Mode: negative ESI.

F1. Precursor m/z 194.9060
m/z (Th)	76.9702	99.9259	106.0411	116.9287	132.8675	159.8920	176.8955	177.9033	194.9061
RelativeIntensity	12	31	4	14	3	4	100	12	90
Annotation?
Likely inorganic or metal-containing ion. Estimated probability 0.80. Observed at 1144 s. CE 77.

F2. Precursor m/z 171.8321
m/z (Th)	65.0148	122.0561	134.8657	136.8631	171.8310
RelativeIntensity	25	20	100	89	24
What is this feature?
Likely inorganic or metal-containing ion. This scan alone may not settle the call. Estimated probability 0.78. The spectrum may be mixed. Observed at 1144 s. CE 77.

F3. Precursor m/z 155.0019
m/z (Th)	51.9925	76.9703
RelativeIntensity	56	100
label	-	CHO2S- (loss of C2H6O3)
Annotation?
The ion is C3H7O5S-. This scan alone may not settle the call. Estimated probability 0.93. Observed at 1144 s. CE 77.
Structure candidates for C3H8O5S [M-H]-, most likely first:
methyl 2,2-dihydroxyethanesulfonate, COS(=O)(=O)CC(O)O 0.09
LLQ, O=S(=O)(O)CC(O)CO 0.03
something else 0.88

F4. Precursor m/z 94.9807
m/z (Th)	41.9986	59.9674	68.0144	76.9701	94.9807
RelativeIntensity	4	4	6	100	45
label	-	-	-	CHO2S- (loss of H2O)	CH3O3S- precursor
Which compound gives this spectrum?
Ion CH3O3S-, likely [M-H]- of CH4O3S; structure open. This scan alone may not settle the call. Estimated probability 0.78. Observed at 1144 s. CE 77.
Structure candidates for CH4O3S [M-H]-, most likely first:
Methanesulfonic acid, CS(=O)(=O)O 0.29
C=S(=O)(O)O 0.04
something else 0.67

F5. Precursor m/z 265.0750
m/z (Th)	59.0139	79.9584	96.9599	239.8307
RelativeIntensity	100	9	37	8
label	C2H3O2-	-	HO4S-	-
Best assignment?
The ion is C10H17O6S-. This scan alone may not settle the call. Estimated probability 0.91. Observed at 1145 s. CE 77.

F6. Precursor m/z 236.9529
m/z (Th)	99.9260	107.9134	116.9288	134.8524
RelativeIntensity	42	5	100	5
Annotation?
Likely inorganic or metal-containing ion. This scan alone may not settle the call. Estimated probability 0.78. Observed at 1146 s. CE 77.

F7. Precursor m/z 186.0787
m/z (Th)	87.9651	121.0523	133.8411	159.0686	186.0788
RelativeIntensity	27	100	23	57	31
label	-	C5H5N4- (loss of C4H3N)	-	C8H7N4- (loss of HCN)	C9H8N5- precursor
Which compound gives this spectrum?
Ion C9H8N5-, likely [M-H]- of C9H9N5; structure open. This scan alone may not settle the call. Estimated probability 0.91. Observed at 1146 s. CE 77.

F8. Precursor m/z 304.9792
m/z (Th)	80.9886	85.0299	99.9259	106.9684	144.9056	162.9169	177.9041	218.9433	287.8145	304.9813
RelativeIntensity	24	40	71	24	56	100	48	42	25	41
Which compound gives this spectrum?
Likely inorganic or metal-containing ion. Estimated probability 0.80. Observed at 1146 s. CE 77.

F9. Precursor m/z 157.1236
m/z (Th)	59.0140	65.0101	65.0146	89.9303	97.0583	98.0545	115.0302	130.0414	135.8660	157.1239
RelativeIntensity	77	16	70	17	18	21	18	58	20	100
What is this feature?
The ion is C9H17O2-. This scan alone may not settle the call. The spectrum may be mixed. Observed at 1146 s. CE 77.

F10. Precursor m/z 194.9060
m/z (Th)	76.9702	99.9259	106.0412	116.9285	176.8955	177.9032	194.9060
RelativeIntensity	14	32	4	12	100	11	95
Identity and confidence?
Likely inorganic or metal-containing ion. Estimated probability 0.80. Observed at 1147 s. CE 77.

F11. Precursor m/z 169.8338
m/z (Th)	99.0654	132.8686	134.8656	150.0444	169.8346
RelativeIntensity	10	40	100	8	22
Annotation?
Likely inorganic or metal-containing ion. Estimated probability 0.65. Observed at 1147 s. CE 77.

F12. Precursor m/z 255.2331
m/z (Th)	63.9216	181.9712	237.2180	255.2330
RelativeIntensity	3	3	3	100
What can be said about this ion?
Tentative composition C16H31O2-. Observed at 1147 s. CE 77.

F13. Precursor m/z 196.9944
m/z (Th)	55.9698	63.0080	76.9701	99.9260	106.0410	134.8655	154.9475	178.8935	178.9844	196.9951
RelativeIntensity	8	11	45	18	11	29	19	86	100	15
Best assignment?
Likely inorganic or metal-containing ion. Estimated probability 0.80. The spectrum may be mixed. Observed at 1147 s. CE 77.

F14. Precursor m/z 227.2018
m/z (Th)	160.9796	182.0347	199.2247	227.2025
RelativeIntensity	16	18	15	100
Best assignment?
The ion is C14H27O2-. The spectrum may be mixed. Observed at 1148 s. CE 77.

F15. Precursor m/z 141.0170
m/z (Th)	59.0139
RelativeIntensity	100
label	C2H3O2- (loss of C2H3NaO2)
What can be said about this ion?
Tentative composition C4H6NaO4-. This ion alone may not settle the call. Estimated probability 0.78. Observed at 1148 s. CE 77.

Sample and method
Organism: Escherichia coli
Instrument: Thermo Orbitrap Exploris 240
Preparation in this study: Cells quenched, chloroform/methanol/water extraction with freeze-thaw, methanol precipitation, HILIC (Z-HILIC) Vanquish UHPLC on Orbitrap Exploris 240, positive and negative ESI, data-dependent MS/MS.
Time: 4 h
Dose: 4x MIC
Material: bacterial cell pellet
Strain: clinical isolate
Project: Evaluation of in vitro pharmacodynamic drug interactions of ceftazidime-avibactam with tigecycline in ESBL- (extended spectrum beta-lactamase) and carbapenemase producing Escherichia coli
